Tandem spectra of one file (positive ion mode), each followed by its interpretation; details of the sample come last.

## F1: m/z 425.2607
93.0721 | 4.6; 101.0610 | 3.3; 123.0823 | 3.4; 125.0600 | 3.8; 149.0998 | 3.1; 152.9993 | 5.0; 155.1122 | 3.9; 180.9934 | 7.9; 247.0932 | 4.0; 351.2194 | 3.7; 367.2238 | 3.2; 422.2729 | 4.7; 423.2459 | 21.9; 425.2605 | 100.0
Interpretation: Small ions: 123.0823 C8H11O+, 101.0610 C5H9O2+. RT = 4.3 min

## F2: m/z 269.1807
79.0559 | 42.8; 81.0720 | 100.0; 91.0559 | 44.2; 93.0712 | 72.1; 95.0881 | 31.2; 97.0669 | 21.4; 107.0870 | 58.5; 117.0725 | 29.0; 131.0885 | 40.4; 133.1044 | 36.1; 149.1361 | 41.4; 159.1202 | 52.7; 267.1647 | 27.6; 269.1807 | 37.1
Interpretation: Small ions: 107.0870 C8H11+, 93.0712 C7H9+. RT = 4.5 min

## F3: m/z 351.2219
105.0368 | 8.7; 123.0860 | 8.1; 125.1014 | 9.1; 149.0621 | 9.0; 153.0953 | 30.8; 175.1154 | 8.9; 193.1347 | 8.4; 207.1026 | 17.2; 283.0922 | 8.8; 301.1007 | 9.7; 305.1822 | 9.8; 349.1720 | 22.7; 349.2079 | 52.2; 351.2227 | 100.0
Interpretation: No annotation. RT = 4.2 min

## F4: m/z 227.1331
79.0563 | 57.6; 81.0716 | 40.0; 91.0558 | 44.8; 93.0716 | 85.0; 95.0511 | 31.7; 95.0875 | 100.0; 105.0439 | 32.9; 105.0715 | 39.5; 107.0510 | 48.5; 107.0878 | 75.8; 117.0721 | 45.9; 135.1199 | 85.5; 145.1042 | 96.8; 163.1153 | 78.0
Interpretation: Small ions: 105.0715 C8H9+, 91.0558 C7H7+. RT = 4.1 min

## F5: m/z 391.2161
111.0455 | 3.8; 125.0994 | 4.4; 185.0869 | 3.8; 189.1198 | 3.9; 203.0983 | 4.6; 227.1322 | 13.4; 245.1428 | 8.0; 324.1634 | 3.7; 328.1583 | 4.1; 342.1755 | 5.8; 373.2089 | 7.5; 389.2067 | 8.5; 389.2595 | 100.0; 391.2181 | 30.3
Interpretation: Best ion formula, uncertain: C22H31O6+. This scan alone may not settle the call. Some main peaks are unassigned, so the spectrum may be mixed. RT = 4.2 min

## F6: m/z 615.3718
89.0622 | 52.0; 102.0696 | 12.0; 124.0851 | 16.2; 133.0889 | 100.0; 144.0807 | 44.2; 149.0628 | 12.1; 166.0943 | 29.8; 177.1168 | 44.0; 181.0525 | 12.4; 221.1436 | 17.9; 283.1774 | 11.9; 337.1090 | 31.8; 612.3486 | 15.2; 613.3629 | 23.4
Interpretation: No annotation. RT = 4.1 min

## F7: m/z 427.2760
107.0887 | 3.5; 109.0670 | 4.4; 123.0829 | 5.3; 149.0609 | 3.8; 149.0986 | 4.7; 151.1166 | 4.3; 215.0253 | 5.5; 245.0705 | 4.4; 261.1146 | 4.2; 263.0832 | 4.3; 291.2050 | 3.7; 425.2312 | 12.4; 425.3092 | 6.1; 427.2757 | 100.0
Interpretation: Not annotated. RT = 4.4 min

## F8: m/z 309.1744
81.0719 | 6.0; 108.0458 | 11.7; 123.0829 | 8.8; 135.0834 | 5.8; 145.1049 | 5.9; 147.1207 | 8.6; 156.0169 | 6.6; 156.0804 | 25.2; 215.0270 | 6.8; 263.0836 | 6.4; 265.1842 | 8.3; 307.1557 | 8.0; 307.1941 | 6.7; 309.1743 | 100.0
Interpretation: Mass differences fit CO2 to 265.1842, C6H10O5 to 147.1207. Small ions: 108.0458 C6H6NO+. RT = 4.0 min

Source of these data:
Organism or sample type: Homo sapiens
Acquired on: maXis
Preparation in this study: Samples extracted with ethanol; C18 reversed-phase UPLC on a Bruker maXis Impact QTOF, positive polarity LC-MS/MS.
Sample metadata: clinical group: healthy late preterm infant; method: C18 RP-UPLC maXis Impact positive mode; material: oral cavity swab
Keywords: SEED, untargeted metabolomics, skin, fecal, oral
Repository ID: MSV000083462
